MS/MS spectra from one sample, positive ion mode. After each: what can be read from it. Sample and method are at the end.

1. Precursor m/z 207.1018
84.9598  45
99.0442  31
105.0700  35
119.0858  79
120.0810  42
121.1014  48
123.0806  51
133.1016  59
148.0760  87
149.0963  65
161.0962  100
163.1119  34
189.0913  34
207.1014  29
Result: Losses from the precursor: H2O to 189.0913, CH2O2 to 161.0962, C2H2O3 to 133.1016, C3H2O3 to 121.1014. Small ions: 163.1119 C11H15O+, 149.0963 C10H13O+, 133.1016 C10H13+, 123.0806 C8H11O+, 121.1014 C9H13+, 119.0858 C9H11+, 105.0700 C8H9+, 99.0442 C5H7O2+. Formula: undetermined. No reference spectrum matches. Eluted at 2.7 min.

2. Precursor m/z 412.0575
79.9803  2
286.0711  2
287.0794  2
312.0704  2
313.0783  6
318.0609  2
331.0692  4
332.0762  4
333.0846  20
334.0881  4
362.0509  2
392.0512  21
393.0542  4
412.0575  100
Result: [M+H]+ of C17H12F3N3O4S, probably Carboxylic acid celecoxib, NS(=O)(=O)c1ccc(-n2nc(C(F)(F)F)cc2-c2ccc(C(=O)O)cc2)cc1. Class: Azoles. Confidence 0.82. Eluted at 4.3 min.
Fragment ions: m/z 412.0575 precursor; m/z 392.0512 C17H12F2N3O4S+; m/z 333.0846 C17H12F3N2O2+ (piece *c1ccc(-n2nc(C(F)(F)F)cc2-c2ccc(C(=O)O)cc2)cc1); m/z 332.0762 C17H11F3N2O2+•; m/z 331.0692 C17H10F3N2O2+ (piece *c1ccc(-n2nc(C(F)(F)F)cc2-c2ccc(C(=O)O)cc2)cc1); m/z 318.0609 C16H13FNO3S+; m/z 313.0783 C17H11F2N2O2+; m/z 287.0794 C16H10F3N2+
Ranked candidates for C17H12F3N3O4S [M+H]+: Carboxylic acid celecoxib, NS(=O)(=O)c1ccc(-n2nc(C(F)(F)F)cc2-c2ccc(C(=O)O)cc2)cc1: 0.82; none of these: 0.18

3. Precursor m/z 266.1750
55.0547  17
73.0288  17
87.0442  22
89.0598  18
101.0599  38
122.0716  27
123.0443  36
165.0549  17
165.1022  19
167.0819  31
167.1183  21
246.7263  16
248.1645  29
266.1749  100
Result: Ion formula probably C15H24NO3+. Confidence 0.86. Eluted at 0.6 min.
Fragment ions: m/z 266.1749 precursor; m/z 248.1645 C15H22NO2+; m/z 165.0549 C9H9O3+; m/z 123.0443 C7H7O2+; m/z 101.0599 C5H9O2+; m/z 87.0442 C4H7O2+; m/z 73.0288 C3H5O2+; m/z 55.0547 C4H7+

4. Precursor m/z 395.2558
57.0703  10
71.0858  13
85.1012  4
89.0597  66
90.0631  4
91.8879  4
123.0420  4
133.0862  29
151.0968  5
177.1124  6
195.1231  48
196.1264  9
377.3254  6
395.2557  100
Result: Ion formula probably C19H40O6P+. Confidence 0.51. Eluted at 6.5 min.
Fragment ions: m/z 395.2557 precursor; m/z 133.0862 C6H13O3+; m/z 89.0597 C4H9O2+; m/z 85.1012 C6H13+; m/z 71.0858 C5H11+; m/z 57.0703 C4H9+

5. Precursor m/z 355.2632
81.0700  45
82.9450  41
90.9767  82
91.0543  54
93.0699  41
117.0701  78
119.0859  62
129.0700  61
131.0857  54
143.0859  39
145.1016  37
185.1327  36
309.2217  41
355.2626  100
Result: Ion formula probably C24H35O2+. Confidence 0.86. Eluted at 6.3 min.
Fragment ions: m/z 355.2626 precursor; m/z 309.2217 C22H29O+; m/z 185.1327 C14H17+; m/z 145.1016 C11H13+; m/z 143.0859 C11H11+; m/z 131.0857 C10H11+; m/z 129.0700 C10H9+; m/z 119.0859 C9H11+; m/z 117.0701 C9H9+; m/z 93.0699 C7H9+; m/z 91.0543 C7H7+; m/z 81.0700 C6H9+

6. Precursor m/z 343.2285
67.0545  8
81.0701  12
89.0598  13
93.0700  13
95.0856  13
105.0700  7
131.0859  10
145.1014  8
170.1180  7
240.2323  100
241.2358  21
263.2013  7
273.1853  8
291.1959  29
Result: Small ions: 145.1014 C11H13+, 131.0859 C10H11+, 105.0700 C8H9+, 95.0856 C7H11+, 93.0700 C7H9+, 89.0598 C4H9O2+, 81.0701 C6H9+, 67.0545 C5H7+. Formula: undetermined. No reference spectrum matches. Eluted at 4.2 min.

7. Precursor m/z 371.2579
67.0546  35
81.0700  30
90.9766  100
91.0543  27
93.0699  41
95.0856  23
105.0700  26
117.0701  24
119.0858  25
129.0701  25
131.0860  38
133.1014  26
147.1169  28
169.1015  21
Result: Ion formula probably C24H35O3+. Confidence 0.61. Eluted at 6.0 min.
Fragment ions: m/z 169.1015 C13H13+; m/z 147.1169 C11H15+; m/z 133.1014 C10H13+; m/z 131.0860 C10H11+; m/z 129.0701 C10H9+; m/z 119.0858 C9H11+; m/z 117.0701 C9H9+; m/z 105.0700 C8H9+; m/z 95.0856 C7H11+; m/z 93.0699 C7H9+; m/z 91.0543 C7H7+; m/z 81.0700 C6H9+; m/z 67.0546 C5H7+

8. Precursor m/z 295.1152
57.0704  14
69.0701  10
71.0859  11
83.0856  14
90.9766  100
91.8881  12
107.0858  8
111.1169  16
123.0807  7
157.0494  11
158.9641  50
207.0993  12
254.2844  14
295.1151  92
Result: Ion formula probably C13H20NaO6+. Another ion of the same compound would help confirm this. Eluted at 6.5 min.

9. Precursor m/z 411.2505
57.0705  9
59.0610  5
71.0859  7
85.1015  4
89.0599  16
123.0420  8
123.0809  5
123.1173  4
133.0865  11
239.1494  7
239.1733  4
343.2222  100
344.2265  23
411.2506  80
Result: Small ions: 133.0865 C6H13O3+, 89.0599 C4H9O2+, 71.0859 C5H11+, 59.0610 C2H7N2+, 57.0705 C4H9+. Often a marker: 89.0599 (polyethylene glycol unit); isomers are possible. Formula: undetermined. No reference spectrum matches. Eluted at 5.7 min.

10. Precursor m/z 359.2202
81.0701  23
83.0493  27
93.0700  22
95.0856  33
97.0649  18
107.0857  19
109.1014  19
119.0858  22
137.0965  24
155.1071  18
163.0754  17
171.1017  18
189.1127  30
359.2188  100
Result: Small ions: 171.1017 C9H15O3+, 155.1071 C9H15O2+, 137.0965 C9H13O+, 119.0858 C9H11+, 109.1014 C8H13+, 107.0857 C8H11+, 97.0649 C6H9O+, 95.0856 C7H11+, 93.0700 C7H9+, 83.0493 C5H7O+, 81.0701 C6H9+. Formula: undetermined. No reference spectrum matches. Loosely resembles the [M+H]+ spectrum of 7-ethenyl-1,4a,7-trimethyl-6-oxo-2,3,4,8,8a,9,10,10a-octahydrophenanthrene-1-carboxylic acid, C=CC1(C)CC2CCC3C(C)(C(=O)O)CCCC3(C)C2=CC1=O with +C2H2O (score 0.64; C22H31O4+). Eluted at 4.8 min.

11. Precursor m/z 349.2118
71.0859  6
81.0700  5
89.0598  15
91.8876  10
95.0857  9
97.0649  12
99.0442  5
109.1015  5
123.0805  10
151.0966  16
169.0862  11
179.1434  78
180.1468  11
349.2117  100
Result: Small ions: 151.0966 C6H15O4+, 123.0805 C8H11O+, 109.1015 C8H13+, 99.0442 C5H7O2+, 97.0649 C6H9O+, 95.0857 C7H11+, 89.0598 C4H9O2+, 81.0700 C6H9+, 71.0859 C5H11+. Often a marker: 89.0598 (polyethylene glycol unit); isomers are possible. Candidate ion formulas, none certain: C19H29N2O4+ (score 0.19, explains 72%). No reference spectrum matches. Eluted at 6.7 min.

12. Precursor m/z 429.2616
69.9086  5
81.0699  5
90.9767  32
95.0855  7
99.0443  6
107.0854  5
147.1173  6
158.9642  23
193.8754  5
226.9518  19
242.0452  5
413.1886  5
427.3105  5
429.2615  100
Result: Small ions: 147.1173 C11H15+, 107.0854 C8H11+, 99.0443 C5H7O2+, 95.0855 C7H11+, 81.0699 C6H9+. Formula: undetermined. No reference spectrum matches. Eluted at 5.0 min.

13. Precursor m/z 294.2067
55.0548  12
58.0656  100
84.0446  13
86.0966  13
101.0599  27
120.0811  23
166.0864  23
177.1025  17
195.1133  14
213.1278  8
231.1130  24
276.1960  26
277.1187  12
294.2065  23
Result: Likely formula C17H27NO3 ([M+H]+, ion C17H28NO3+). Confidence 0.83. Eluted at 1.1 min.
Fragment ions: m/z 294.2065 precursor; m/z 276.1960 C17H26NO2+; m/z 213.1278 C15H17O+; m/z 166.0864 C9H12NO2+; m/z 120.0811 C8H10N+; m/z 101.0599 C5H9O2+; m/z 86.0966 C5H12N+; m/z 84.0446 C4H6NO+; m/z 58.0656 C3H8N+; m/z 55.0548 C4H7+
Ranked candidates for C17H27NO3 [M+H]+: CC1=C2CCC(C)(O)C2C2OC(=O)C(CN(C)C)C2CC1: 0.38; DMAPT, CC1=CCCC2(C)OC2C2OC(=O)C(CN(C)C)C2CC1: 0.06; CC1=CCC(O)C2(C)CCC3C(CN(C)C)C(=O)OC3C12: 0.05; CCNCC1C(=O)OC2C1CCC(C)=CCCC1(C)OC21: 0.05; none of these: 0.46

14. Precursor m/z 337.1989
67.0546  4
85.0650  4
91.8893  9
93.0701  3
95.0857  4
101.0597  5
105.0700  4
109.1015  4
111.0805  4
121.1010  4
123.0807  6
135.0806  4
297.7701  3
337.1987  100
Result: Ion formula probably C17H30NaO5+. Another ion of the same compound would help confirm this. Confidence 0.76. Eluted at 4.3 min.
Fragment ions: m/z 337.1987 precursor; m/z 135.0806 C9H11O+; m/z 123.0807 C8H11O+; m/z 121.1010 C9H13+; m/z 111.0805 C7H11O+; m/z 109.1015 C8H13+; m/z 105.0700 C8H9+; m/z 101.0597 C5H9O2+; m/z 95.0857 C7H11+; m/z 93.0701 C7H9+; m/z 85.0650 C5H9O+; m/z 67.0546 C5H7+

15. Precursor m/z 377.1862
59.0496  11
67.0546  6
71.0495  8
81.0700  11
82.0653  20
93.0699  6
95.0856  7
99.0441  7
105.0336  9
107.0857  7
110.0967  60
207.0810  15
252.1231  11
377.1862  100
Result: Ion formula probably C23H25N2O3+. Confidence 0.58. Eluted at 3.5 min.
Fragment ions: m/z 377.1862 precursor; m/z 207.0810 C15H11O+; m/z 110.0967 C7H12N+; m/z 107.0857 C8H11+; m/z 105.0336 C7H5O+; m/z 99.0441 C5H7O2+; m/z 95.0856 C7H11+; m/z 93.0699 C7H9+; m/z 82.0653 C5H8N+; m/z 81.0700 C6H9+; m/z 71.0495 C4H7O+; m/z 67.0546 C5H7+; m/z 59.0496 C3H7O+
Ranked candidates for C23H24N2O3 [M+H]+: O=C1CN(C(=O)OC2CN3CCC2CC3)C(c2ccccc2)c2ccccc21 (in silico): 0.11; COc1ccccc1-c1cccc2cc(C(=O)NC3CN4CCC3CC4)oc12: 0.08; none of these: 0.81

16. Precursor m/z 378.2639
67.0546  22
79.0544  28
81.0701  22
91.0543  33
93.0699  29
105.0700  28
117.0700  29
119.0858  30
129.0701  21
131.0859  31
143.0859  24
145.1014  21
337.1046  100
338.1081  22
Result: Likely formula C22H32O4 ([M+NH4]+, ion C22H36NO4+). Confidence 0.98. Eluted at 5.1 min.
Fragment ions: m/z 145.1014 C11H13+; m/z 143.0859 C11H11+; m/z 131.0859 C10H11+; m/z 129.0701 C10H9+; m/z 119.0858 C9H11+; m/z 117.0700 C9H9+; m/z 105.0700 C8H9+; m/z 93.0699 C7H9+; m/z 91.0543 C7H7+; m/z 81.0701 C6H9+; m/z 79.0544 C6H7+; m/z 67.0546 C5H7+

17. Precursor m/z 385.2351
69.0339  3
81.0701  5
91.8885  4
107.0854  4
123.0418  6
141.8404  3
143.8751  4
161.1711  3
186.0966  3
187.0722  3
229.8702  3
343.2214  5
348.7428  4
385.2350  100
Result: Ion formula probably C22H34NaO4+. Eluted at 5.7 min.

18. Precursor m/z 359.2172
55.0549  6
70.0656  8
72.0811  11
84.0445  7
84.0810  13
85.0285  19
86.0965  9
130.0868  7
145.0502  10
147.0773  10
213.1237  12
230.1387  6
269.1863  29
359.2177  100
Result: Small ions: 145.0502 C6H9O4+, 130.0868 C6H12NO2+, 86.0965 C5H12N+, 85.0285 C4H5O2+, 84.0810 C5H10N+, 84.0445 C4H6NO+, 72.0811 C4H10N+, 70.0656 C4H8N+, 55.0549 C4H7+. Often a marker: 86.0965 (leucine or isoleucine immonium), 84.0810 (lysine or pipecolate immonium), 84.0445 (glutamate or glutamine fragment); isomers are possible. Candidate ion formulas, none certain: C17H31N2O6+ (score 0.11, explains 75%). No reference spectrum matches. Eluted at 0.4 min.

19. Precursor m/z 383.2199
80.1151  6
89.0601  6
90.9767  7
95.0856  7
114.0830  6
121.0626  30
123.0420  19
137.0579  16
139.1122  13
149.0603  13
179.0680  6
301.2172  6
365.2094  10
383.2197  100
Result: Ion formula probably C22H32NaO4+. Confidence 0.79. Eluted at 5.0 min.
Fragment ions: m/z 383.2197 precursor; m/z 365.2094 C22H30NaO3+; m/z 301.2172 C20H29O2+; m/z 179.0680 C8H12NaO3+; m/z 149.0603 C9H9O2+; m/z 139.1122 C9H15O+; m/z 137.0579 C6H10NaO2+; m/z 123.0420 C5H8NaO2+; m/z 121.0626 C6H10NaO+; m/z 95.0856 C7H11+
